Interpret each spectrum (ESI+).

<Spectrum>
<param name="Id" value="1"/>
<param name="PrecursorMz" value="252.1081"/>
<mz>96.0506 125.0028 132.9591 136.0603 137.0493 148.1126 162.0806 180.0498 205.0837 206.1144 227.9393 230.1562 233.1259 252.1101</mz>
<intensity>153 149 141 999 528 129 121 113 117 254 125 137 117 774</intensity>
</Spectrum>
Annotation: The ion is C10H14N5O3+. This scan alone may not settle the call. It comes off at 0.6 min.

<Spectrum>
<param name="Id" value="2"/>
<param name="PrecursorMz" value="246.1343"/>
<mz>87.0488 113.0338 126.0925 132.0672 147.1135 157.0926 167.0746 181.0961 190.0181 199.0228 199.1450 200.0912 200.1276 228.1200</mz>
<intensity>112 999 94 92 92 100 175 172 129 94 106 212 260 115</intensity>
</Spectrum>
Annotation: Precursor loses CH2O2 to 200.1276, C2H6O to 200.0912. It comes off at 0.6 min.

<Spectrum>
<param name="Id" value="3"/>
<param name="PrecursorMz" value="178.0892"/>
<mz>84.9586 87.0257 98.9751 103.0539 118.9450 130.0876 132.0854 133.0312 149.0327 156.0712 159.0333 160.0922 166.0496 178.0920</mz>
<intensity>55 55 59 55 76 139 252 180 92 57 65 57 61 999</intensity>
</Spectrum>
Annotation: Precursor loses C2H7N to 133.0312, C3H9NO2 to 87.0257. It comes off at 0.6 min.

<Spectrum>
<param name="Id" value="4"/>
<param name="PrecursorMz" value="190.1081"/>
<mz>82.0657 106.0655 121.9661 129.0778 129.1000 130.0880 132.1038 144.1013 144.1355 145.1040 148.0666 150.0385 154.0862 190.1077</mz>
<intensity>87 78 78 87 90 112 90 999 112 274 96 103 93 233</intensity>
<assignment>"C5H8N+" "C7H8N+ (loss of CH8O4)" "" "" "" "" "" "C7H14NO2+ (loss of CH2O2)" "" "" "" "" "C8H12NO2+ (loss of 2 H2O)" "C8H16NO4+ precursor"</assignment>
</Spectrum>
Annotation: The ion is C8H16NO4+. This scan alone may not settle the call. It comes off at 0.6 min.

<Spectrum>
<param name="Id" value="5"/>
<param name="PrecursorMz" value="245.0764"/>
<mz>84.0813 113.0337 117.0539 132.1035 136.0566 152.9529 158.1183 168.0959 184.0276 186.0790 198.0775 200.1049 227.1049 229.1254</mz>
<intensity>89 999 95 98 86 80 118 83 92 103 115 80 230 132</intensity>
<assignment>"C5H10N+" "C4H5N2O2+" "C5H9O3+" "" "" "" "" "" "" "" "" "" "" ""</assignment>
</Spectrum>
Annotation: Ion formula probably C9H13N2O6+. It comes off at 0.6 min.

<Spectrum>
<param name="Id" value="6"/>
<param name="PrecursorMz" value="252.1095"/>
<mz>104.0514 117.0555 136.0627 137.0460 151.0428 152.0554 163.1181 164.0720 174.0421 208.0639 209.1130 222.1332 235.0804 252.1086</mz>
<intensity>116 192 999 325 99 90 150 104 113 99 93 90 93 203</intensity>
<assignment>"" "" "C7H8N2O+•" "C5H5N4O+" "" "" "" "" "C9H6N2O2+•" "" "" "" "" "C10H14N5O3+ precursor"</assignment>
</Spectrum>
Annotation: C10H14N5O3+; most likely C10H13N5O3 as [M+H]+. No structure assigned. It comes off at 0.6 min.
Ranked candidates for C10H13N5O3 [M+H]+: cordycepin, Nc1ncnc2c1ncn2C1OC(CO)CC1O (18%); Oxetanocin A, Nc1ncnc2c1ncn2C1OC(CO)C1CO (5%); Deoxyadenosine, Nc1ncnc2c1ncn2C1CC(O)C(CO)O1 (4%); 5'-deoxyadenosine, CC1OC(n2cnc3c(N)ncnc32)C(O)C1O (4%); something else (69%)

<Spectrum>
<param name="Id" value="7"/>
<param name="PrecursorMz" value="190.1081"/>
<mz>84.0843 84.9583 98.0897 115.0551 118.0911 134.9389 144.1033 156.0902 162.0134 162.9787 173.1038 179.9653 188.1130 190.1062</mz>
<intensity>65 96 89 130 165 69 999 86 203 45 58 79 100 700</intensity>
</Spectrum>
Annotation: The ion is C8H16NO4+. This scan alone may not settle the call. It comes off at 0.6 min.

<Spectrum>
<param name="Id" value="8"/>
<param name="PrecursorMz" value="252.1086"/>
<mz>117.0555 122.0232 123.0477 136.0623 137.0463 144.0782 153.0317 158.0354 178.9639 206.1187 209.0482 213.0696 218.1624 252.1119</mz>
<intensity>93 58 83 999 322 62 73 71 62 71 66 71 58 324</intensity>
<assignment>"" "C6H4NO2+" "" "C5H6N5+" "C5H5N4O+" "" "" "" "" "" "" "" "" ""</assignment>
</Spectrum>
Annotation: C10H14N5O3+; most likely C10H13N5O3 as [M+H]+. No structure assigned. This scan alone may not settle the call. It comes off at 0.6 min.
Ranked candidates for C10H13N5O3 [M+H]+: cordycepin, Nc1ncnc2c1ncn2C1OC(CO)CC1O (23%); 5'-deoxyadenosine, CC1OC(n2cnc3c(N)ncnc32)C(O)C1O (5%); Deoxyadenosine, Nc1ncnc2c1ncn2C1CC(O)C(CO)O1 (5%); something else (67%)

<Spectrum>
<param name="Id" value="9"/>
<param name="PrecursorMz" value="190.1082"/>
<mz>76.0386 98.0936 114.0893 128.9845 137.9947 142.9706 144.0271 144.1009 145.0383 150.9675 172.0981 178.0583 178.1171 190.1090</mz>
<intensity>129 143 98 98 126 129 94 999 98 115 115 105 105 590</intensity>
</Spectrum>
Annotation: Precursor loses H2O to 172.0981. Tentative formulas, best first: C8H16NO4+ (19% of fragment height). If right, neutral C8H15NO4, [M+H]+. If C8H16NO4+: fragments: 144.1009 C7H14NO2+, 76.0386 C2H6NO2+. It comes off at 0.6 min.

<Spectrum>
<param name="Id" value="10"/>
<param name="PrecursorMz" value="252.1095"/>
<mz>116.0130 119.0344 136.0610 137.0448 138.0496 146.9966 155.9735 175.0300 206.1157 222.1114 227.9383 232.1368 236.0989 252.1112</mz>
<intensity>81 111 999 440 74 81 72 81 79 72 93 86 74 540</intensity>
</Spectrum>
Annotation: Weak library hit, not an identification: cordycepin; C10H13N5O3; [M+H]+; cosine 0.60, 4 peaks. It comes off at 0.7 min.

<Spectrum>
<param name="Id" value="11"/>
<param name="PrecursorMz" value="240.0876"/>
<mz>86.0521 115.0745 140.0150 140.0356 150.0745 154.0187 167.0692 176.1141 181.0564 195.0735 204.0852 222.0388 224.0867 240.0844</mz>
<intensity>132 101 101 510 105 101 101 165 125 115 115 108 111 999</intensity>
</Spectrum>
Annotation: Not annotated. It comes off at 0.7 min.

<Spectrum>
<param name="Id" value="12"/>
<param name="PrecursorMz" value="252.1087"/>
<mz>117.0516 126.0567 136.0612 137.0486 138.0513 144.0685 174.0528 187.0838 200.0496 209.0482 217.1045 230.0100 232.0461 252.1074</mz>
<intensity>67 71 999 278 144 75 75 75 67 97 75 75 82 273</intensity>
<assignment>"" "" "C5H6N5+" "" "" "" "" "" "" "" "" "" "" "C10H14N5O3+ precursor"</assignment>
</Spectrum>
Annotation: C10H14N5O3+; most likely C10H13N5O3 as [M+H]+. No structure assigned. It comes off at 0.7 min.
Ranked candidates for C10H13N5O3 [M+H]+: cordycepin, Nc1ncnc2c1ncn2C1OC(CO)CC1O (25%); 5'-deoxyadenosine, CC1OC(n2cnc3c(N)ncnc32)C(O)C1O (5%); Deoxyadenosine, Nc1ncnc2c1ncn2C1CC(O)C(CO)O1 (5%); something else (65%)

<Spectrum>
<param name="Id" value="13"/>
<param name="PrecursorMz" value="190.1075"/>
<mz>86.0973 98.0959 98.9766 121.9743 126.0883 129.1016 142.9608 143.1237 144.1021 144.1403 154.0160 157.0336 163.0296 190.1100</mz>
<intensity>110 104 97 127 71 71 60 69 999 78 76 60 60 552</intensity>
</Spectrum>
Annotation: Precursor loses CH2O2 to 144.1021. Tentative formulas, best first: C8H16NO4+ (30% of fragment height). If right, neutral C8H15NO4, [M+H]+. If C8H16NO4+: assigned ions: 144.1021 C7H14NO2+, 98.0959 C6H12N+, 86.0973 C5H12N+. It comes off at 0.7 min.

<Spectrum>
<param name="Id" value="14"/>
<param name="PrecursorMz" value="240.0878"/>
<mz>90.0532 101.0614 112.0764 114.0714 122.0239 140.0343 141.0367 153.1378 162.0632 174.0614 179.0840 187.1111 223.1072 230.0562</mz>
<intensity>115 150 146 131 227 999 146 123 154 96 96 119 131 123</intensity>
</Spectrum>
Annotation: By mass alone: 140.0343 C6H6NO3+, 112.0764 C6H10NO+. It comes off at 0.7 min.

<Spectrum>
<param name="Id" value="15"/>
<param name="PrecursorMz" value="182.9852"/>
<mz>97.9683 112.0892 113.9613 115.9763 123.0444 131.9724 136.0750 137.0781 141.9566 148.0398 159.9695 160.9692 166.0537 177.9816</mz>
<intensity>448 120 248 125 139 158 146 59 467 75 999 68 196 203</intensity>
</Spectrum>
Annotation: Reads as inorganic or metal-containing ion. It comes off at 0.7 min.

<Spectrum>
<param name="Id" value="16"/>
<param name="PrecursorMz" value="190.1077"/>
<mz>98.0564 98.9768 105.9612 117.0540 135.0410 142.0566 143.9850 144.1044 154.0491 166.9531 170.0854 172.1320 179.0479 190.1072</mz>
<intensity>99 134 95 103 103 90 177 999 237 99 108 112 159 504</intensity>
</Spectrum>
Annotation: Ion formula probably C8H16NO4+. It comes off at 0.7 min.

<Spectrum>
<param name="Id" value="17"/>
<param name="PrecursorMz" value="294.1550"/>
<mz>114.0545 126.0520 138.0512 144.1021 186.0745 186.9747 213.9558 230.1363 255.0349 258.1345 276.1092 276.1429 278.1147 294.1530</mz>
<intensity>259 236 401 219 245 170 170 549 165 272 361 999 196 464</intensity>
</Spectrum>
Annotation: The ion is C12H24NO7+. This scan alone may not settle the call. It comes off at 0.7 min.

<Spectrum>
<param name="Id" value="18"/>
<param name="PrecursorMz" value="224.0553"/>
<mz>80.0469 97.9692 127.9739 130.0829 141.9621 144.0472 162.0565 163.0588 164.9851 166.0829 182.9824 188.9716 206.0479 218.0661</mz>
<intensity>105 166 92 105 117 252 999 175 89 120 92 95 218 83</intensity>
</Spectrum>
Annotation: Ion formula probably C10H10NO5+. This scan alone may not settle the call. It comes off at 0.7 min.

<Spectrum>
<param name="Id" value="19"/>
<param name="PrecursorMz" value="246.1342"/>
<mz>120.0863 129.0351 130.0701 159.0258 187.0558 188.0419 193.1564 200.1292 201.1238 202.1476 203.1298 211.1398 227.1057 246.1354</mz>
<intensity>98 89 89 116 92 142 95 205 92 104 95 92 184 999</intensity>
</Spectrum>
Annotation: Precursor loses CH2O2 to 200.1292. It comes off at 0.8 min.

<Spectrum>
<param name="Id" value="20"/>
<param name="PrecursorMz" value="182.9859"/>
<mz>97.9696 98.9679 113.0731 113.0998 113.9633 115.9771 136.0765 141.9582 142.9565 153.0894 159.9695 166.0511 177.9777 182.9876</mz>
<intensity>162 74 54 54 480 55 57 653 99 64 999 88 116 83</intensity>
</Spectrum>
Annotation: Reads as inorganic or metal-containing ion. It comes off at 0.8 min.

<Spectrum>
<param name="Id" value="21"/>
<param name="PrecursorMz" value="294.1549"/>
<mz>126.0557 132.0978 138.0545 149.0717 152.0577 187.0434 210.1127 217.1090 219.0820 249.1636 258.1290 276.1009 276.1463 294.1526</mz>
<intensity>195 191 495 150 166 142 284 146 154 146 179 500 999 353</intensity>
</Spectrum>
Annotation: The ion is C12H24NO7+. This scan alone may not settle the call. It comes off at 0.8 min.

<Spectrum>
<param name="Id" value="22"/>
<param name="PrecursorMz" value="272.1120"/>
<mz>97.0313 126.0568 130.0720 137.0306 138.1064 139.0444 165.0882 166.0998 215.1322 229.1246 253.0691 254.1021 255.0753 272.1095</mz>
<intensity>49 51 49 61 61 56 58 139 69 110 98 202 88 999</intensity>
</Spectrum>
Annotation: Precursor loses H2O to 254.1021. It comes off at 0.8 min.

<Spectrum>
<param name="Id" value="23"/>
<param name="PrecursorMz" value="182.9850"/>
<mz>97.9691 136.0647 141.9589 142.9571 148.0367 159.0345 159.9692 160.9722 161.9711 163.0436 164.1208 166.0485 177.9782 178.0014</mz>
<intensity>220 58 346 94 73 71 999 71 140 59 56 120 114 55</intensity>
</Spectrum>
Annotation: Reads as inorganic or metal-containing ion. It comes off at 0.8 min.

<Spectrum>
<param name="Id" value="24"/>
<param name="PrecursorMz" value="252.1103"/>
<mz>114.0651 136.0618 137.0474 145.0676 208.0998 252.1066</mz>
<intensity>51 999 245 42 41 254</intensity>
<assignment>"C4H8N3O+" "C5H6N5+" "C7H7NO2+•" "" "" "C10H14N5O3+ precursor"</assignment>
</Spectrum>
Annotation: C10H14N5O3+; most likely C10H13N5O3 as [M+H]+. No structure assigned. It comes off at 0.8 min.
Ranked candidates for C10H13N5O3 [M+H]+: cordycepin, Nc1ncnc2c1ncn2C1OC(CO)CC1O (7%); Deoxyadenosine, Nc1ncnc2c1ncn2C1CC(O)C(CO)O1 (5%); 5'-deoxyadenosine, CC1OC(n2cnc3c(N)ncnc32)C(O)C1O (4%); something else (84%)

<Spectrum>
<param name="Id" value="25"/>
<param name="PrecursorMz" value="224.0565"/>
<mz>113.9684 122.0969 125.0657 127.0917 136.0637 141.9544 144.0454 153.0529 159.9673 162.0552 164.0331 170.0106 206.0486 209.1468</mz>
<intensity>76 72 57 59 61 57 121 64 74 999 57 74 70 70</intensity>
<assignment>"" "" "" "" "" "" "" "" "" "C9H8NO2+ (loss of CH2O3)" "C8H6NO3+ (loss of C2H4O2)" "" "" ""</assignment>
</Spectrum>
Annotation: C10H10NO5+; most likely C10H9NO5 as [M+H]+. No structure assigned. This scan alone may not settle the call. It comes off at 0.8 min.
Ranked candidates for C10H9NO5 [M+H]+: 2,3-dihydro-3,5-dihydroxy-2-oxo-3-indoleacetic acid, O=C(O)CC1(O)C(=O)Nc2ccc(O)cc21 (29%); 3-(2-carboxyethanimidoyl)-2-hydroxybenzoic acid, N=C(CC(=O)O)c1cccc(C(=O)O)c1O (3%); something else (68%)

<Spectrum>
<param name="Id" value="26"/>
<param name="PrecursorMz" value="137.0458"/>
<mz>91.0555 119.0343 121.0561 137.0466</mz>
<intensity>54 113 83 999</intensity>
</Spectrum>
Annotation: C5H5N4O+; most likely C5H4N4O as [M+H]+. No structure assigned. It comes off at 0.8 min.

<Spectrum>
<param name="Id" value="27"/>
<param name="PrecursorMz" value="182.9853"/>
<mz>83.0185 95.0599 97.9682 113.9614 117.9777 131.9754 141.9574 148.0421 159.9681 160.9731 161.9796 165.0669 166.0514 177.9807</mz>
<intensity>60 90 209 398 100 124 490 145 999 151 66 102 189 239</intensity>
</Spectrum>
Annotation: Reads as inorganic or metal-containing ion. It comes off at 0.8 min.

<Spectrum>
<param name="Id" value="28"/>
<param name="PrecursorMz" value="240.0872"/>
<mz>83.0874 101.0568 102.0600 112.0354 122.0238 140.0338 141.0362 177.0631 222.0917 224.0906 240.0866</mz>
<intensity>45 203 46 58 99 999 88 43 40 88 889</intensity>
<assignment>"" "" "" "" "C6H4NO2+" "C6H6NO3+" "" "" "" "" "C11H14NO5+ precursor"</assignment>
</Spectrum>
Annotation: C11H14NO5+; most likely C11H13NO5 as [M+H]+. No structure assigned. It comes off at 0.9 min.

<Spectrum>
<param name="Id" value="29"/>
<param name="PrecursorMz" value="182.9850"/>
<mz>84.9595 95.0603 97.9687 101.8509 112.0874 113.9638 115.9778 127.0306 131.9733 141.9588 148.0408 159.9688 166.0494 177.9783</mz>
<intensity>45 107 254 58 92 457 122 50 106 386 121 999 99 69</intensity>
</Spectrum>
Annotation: Reads as inorganic or metal-containing ion. It comes off at 0.9 min.

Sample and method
Species: Mus musculus
Instrument: maXis
Preparation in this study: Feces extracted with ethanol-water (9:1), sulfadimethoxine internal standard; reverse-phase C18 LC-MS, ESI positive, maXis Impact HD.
Sample metadata: antibiotics: none; method: reverse phase C18, ESI positive, maXis Impact HD; health: no IgA; extract: ethanol-water (9:1); strain: FVB; material: feces; time: 4 months; treatment: normal chow diet
Title: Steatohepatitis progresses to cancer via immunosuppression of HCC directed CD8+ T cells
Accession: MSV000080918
